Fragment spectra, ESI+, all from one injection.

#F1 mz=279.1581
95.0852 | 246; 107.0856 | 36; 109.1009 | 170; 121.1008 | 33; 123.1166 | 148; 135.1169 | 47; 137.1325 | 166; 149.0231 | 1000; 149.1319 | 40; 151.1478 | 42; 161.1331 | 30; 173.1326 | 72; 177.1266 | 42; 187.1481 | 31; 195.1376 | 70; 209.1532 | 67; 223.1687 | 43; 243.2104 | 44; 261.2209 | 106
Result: C16H23O4+; most likely C16H22O4 as [M+H]+. No structure assigned. Likely class: Benzene and substituted derivatives. Estimated probability 0.98. RT 8.9 min.
Possible structures for C16H22O4 [M+H]+ (probability): Dibutyl phthalate, CCCCOC(=O)c1ccccc1C(=O)OCCCC (0.30); Diisobutyl phthalate, CC(C)COC(=O)c1ccccc1C(=O)OCC(C)C (0.10); MEHP, CCCCC(CC)COC(=O)c1ccccc1C(=O)O (0.04); something else (0.56)
Peak formulas, by exact mass: 95.0852 C7H11+; 109.1009 C8H13+; 123.1166 C9H15+; 135.1169 C10H15+; 137.1325 C10H17+; 149.0231 C8H5O3+; 149.1319 C11H17+; 151.1478 C11H19+; 173.1326 C13H17+; 177.1266 C12H17O+; 195.1376 C12H19O2+ (loss of C4H4O2); 209.1532 C13H21O2+ (loss of C3H2O2); 223.1687 C14H23O2+ (loss of C2O2)

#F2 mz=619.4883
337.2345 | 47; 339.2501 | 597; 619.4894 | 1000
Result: Best ion formula, uncertain: C36H68NaO6+. This scan alone may not settle the call. Estimated probability 0.88. RT 8.9 min.
Peak formulas, by exact mass: 337.2345 C18H34NaO4+; 339.2501 C18H36NaO4+; 619.4894 C36H68NaO6+ (precursor)

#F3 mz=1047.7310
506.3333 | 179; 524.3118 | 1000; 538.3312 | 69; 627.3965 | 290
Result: The ion is C52H109N2O14P2+. This scan alone may not settle the call. Much of the strong signal is not assigned to this ion. RT 9.0 min.

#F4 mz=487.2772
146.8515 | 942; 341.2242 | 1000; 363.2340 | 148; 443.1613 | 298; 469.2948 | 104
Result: Best ion formula, uncertain: C23H45NaO7P+. This scan alone may not settle the call. RT 9.0 min.

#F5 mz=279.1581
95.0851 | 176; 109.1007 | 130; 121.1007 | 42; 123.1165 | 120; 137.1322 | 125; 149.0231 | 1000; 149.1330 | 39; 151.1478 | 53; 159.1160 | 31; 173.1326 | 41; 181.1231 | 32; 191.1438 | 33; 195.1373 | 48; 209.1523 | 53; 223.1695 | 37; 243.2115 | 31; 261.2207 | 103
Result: C16H23O4+; most likely C16H22O4 as [M+H]+. No structure assigned. Likely class: Benzene and substituted derivatives. Estimated probability 0.99. RT 9.1 min.
Possible structures for C16H22O4 [M+H]+ (probability): Dibutyl phthalate, CCCCOC(=O)c1ccccc1C(=O)OCCCC (0.30); Diisobutyl phthalate, CC(C)COC(=O)c1ccccc1C(=O)OCC(C)C (0.10); MEHP, CCCCC(CC)COC(=O)c1ccccc1C(=O)O (0.04); something else (0.56)
Peak formulas, by exact mass: 95.0851 C7H11+; 109.1007 C8H13+; 121.1007 C9H13+; 123.1165 C9H15+; 137.1322 C10H17+; 149.0231 C8H5O3+; 151.1478 C11H19+; 173.1326 C13H17+; 195.1373 C12H19O2+ (loss of C4H4O2); 209.1523 C13H21O2+ (loss of C3H2O2)

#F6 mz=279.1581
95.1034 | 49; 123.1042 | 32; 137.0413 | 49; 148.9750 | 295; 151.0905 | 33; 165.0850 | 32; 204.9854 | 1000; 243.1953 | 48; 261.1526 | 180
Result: The ion is C16H23O4+. This scan alone may not settle the call. Much of the strong signal is not assigned to this ion. RT 9.1 min.

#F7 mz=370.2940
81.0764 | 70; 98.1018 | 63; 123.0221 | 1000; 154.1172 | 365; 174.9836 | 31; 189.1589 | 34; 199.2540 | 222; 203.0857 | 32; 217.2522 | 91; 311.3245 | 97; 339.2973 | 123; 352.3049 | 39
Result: Best ion formula, uncertain: C21H40NO4+. RT 9.3 min.

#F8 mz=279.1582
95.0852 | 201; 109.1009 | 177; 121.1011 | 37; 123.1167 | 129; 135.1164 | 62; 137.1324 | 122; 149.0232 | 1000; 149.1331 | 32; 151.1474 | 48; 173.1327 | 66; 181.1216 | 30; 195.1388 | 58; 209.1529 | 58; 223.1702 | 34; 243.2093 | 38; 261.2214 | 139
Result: C16H23O4+; most likely C16H22O4 as [M+H]+. No structure assigned. Likely class: Benzene and substituted derivatives. Estimated probability 0.90. RT 9.3 min.
Possible structures for C16H22O4 [M+H]+ (probability): Dibutyl phthalate, CCCCOC(=O)c1ccccc1C(=O)OCCCC (0.30); Diisobutyl phthalate, CC(C)COC(=O)c1ccccc1C(=O)OCC(C)C (0.07); MEHP, CCCCC(CC)COC(=O)c1ccccc1C(=O)O (0.05); something else (0.58)
Peak formulas, by exact mass: 95.0852 C7H11+; 109.1009 C8H13+; 123.1167 C9H15+; 135.1164 C10H15+; 137.1324 C10H17+; 149.0232 C8H5O3+; 151.1474 C11H19+; 173.1327 C13H17+; 209.1529 C13H21O2+ (loss of C3H2O2)

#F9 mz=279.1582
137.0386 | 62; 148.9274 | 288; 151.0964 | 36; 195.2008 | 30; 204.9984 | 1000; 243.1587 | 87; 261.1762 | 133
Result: The ion is C16H23O4+. This scan alone may not settle the call. Much of the strong signal is not assigned to this ion. RT 9.3 min.

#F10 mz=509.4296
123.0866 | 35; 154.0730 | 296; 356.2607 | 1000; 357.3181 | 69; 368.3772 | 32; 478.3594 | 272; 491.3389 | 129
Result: Best ion formula, uncertain: C30H57N2O4+. This scan alone may not settle the call. RT 9.3 min.

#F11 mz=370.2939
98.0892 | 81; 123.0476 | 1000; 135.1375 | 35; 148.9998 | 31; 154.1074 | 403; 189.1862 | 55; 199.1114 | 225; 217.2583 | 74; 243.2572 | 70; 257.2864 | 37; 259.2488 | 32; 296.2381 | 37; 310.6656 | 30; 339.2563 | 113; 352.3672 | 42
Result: Best ion formula, uncertain: C21H40NO4+. Much of the strong signal is not assigned to this ion. RT 9.5 min.

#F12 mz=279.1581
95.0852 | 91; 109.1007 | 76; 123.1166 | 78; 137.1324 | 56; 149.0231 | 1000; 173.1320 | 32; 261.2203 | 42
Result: [M+H]+ of C16H22O4; a weak lead is Dibutyl phthalate, CCCCOC(=O)c1ccccc1C(=O)OCCCC or something close to it. Likely class: Benzene and substituted derivatives. Estimated probability 0.51. RT 9.5 min.
Possible structures for C16H22O4 [M+H]+ (probability): Dibutyl phthalate, CCCCOC(=O)c1ccccc1C(=O)OCCCC (0.51); Diisobutyl phthalate, CC(C)COC(=O)c1ccccc1C(=O)OCC(C)C (0.07); MEHP, CCCCC(CC)COC(=O)c1ccccc1C(=O)O (0.05); something else (0.37)
Peak formulas, by exact mass: 95.0852 C7H11+; 109.1007 C8H13+; 123.1166 C9H15+; 137.1324 C10H17+; 149.0231 C8H5O3+

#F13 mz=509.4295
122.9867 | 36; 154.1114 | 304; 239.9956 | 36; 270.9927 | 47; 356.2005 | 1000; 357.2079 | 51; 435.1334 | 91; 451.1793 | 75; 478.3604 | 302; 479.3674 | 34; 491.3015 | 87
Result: Best ion formula, uncertain: C30H57N2O4+. This scan alone may not settle the call. RT 9.5 min.

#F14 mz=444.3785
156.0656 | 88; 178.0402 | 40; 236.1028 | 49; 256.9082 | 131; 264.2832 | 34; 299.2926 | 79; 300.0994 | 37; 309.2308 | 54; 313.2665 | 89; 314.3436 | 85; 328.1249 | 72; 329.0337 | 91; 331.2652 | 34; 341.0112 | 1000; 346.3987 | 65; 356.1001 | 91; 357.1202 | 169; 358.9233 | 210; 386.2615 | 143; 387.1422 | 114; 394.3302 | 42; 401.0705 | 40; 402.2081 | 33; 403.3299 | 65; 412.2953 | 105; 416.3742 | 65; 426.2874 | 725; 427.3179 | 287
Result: Best ion formula, uncertain: C24H50N3O4+. This scan alone may not settle the call. Much of the strong signal is not assigned to this ion. RT 9.6 min.

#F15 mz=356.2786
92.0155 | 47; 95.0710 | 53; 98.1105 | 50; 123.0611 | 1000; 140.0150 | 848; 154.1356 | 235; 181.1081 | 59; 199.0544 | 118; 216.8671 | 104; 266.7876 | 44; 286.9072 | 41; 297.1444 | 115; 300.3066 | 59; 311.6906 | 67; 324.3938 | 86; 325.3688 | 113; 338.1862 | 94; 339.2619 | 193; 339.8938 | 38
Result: Best ion formula, uncertain: C20H38NO4+. This scan alone may not settle the call. Much of the strong signal is not assigned to this ion. RT 9.6 min.

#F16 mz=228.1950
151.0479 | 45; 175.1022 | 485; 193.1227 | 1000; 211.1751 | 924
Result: Best ion formula, uncertain: C13H26NO2+. Much of the strong signal is not assigned to this ion. RT 9.7 min.

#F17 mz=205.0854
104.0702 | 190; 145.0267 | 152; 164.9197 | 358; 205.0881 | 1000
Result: Best ion formula, uncertain: C12H13O3+. This scan alone may not settle the call. RT 9.8 min.

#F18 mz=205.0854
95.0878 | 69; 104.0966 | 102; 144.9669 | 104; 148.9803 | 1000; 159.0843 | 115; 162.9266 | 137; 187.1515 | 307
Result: Best ion formula, uncertain: C12H13O3+. This scan alone may not settle the call. Much of the strong signal is not assigned to this ion. RT 9.8 min.

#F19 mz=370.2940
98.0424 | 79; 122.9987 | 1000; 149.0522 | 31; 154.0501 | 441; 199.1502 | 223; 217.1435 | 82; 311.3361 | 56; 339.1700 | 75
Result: Best ion formula, uncertain: C21H40NO4+. This scan alone may not settle the call. RT 9.8 min.

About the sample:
Organism or sample type: Homo sapiens
MS platform: LTQ Velos ETD
Study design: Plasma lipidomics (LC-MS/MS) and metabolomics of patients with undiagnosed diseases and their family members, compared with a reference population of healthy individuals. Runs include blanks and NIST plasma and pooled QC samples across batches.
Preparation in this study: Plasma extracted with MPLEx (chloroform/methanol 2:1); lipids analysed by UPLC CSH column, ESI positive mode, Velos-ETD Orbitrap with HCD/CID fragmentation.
Material: blood plasma
Method: LC-MS/MS lipidomics, positive mode
Clinical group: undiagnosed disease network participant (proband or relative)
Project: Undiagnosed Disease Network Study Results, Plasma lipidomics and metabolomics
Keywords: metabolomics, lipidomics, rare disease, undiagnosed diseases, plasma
